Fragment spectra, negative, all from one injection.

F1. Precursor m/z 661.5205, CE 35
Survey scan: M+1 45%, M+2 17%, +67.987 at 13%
[113.0602,1]
[121.9576,1]
[132.9975,1]
[231.2112,2]
[285.2573,7] = C21H33-
[297.2407,3]
[329.2235,2]
[329.2470,100] = C22H33O2-
[452.7013,1]
[479.8037,2]
[481.2990,2]
[482.2964,4]
[483.2970,3]
[505.3991,1]
[593.4742,3]
[615.3932,7]
[615.4485,1]
Result: Ion formula probably C44H69O4-. Confidence 0.64. Retention 153 s.
Structure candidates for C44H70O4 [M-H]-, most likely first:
- CCC=CCC=CCC=CCC=CCC=CCCCCCC(=O)OC(C=CCC=CCC=CCCCCC)CCCCCCCC(=O)O (45%)
- something else (55%)

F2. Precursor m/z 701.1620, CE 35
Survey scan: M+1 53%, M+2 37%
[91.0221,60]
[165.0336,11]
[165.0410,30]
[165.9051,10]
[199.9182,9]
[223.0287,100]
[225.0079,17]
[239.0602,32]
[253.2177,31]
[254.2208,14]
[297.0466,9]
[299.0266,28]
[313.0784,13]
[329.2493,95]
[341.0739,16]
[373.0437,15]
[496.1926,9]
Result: Candidate ion formulas, none certain: C33H33BrF3N4O5-, score 0.16. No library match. Retention 153 s.

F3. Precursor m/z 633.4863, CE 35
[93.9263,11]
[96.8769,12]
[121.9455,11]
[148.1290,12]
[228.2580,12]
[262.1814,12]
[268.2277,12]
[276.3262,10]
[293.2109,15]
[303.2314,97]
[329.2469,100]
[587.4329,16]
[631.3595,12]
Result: Ion formula probably C40H66NaO4-. Another ion of the same compound would help confirm this. Confidence 0.80. Retention 154 s.

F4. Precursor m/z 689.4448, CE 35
[113.0600,100] = C6H9O2-
[144.1598,13]
[163.0604,17] = C6H11O5-
[239.9212,12]
[244.2954,12]
[277.1276,64] = C12H21O7-
[331.2650,17] = C22H35O2-
[405.1796,13]
[479.3708,13] = C29H51O5-
[544.4020,14]
[553.3349,49]
[598.3818,13]
[643.3813,15]
Result: Ion formula probably C36H65O12-. Confidence 0.54. Retention 152 s.

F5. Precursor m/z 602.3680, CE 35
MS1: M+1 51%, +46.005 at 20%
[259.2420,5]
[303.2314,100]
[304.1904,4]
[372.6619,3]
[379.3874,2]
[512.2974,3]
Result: Candidate ion formulas, none certain: C34H52NO8-, score 0.36. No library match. Retention 150 s.

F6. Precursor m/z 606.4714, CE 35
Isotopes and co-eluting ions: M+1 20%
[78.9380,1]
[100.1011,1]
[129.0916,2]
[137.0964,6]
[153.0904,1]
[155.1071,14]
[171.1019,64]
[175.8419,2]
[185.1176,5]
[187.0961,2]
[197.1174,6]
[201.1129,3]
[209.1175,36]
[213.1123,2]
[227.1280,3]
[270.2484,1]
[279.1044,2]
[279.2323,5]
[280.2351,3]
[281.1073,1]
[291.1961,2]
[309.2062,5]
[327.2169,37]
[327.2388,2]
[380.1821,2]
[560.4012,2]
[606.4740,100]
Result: Candidate ion formulas, none certain: C36H64NO6-, score 0.72. If C36H64NO6-: main product ions: 327.2169 C18H31O5-, 309.2062 C18H29O4-, 279.2323 C18H31O2-, 227.1280 C12H19O4-, 209.1175 C12H17O3-, 201.1129 C10H17O4-, 197.1174 C11H17O3-, 185.1176 C10H17O3-, 171.1019 C9H15O3-, 155.1071 C9H15O2-, 137.0964 C9H13O-. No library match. Retention 155 s.

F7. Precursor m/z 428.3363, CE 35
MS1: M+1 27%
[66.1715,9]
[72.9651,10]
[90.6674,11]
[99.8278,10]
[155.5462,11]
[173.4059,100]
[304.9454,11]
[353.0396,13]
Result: Ion formula probably C24H46NO5-. Another ion of the same compound would help confirm this. Much of the strong signal is not assigned to this ion. Retention 151 s.

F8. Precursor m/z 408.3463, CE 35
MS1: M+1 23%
[83.0733,7]
[87.9116,6]
[122.0315,6]
[144.1022,46] = C7H14NO2-
[145.0859,11] = C7H13O3-
[169.0255,7]
[267.1960,10] = C16H27O3-
[269.3388,6]
[280.2350,21]
[295.2263,79] = C18H31O3-
[391.3195,30] = C25H43O3- (loss of NH3)
[393.9966,6]
[408.3466,100] = precursor
Result: C25H46NO3-; most likely C25H47NO3 as [M-H]-. No structure assigned. Confidence 0.80. Retention 151 s.
Structure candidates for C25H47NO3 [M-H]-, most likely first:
- CCCCCCCCC=CCCCCCCCC(=O)NC(CCCCC)C(=O)O (in silico) (7%)
- something else (93%)

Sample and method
MS platform: Obitrap ID-X Tribrid
Run details: run type: pooled QC; method: HILIC, negative ESI, metabolomics; material: Bone
Dataset: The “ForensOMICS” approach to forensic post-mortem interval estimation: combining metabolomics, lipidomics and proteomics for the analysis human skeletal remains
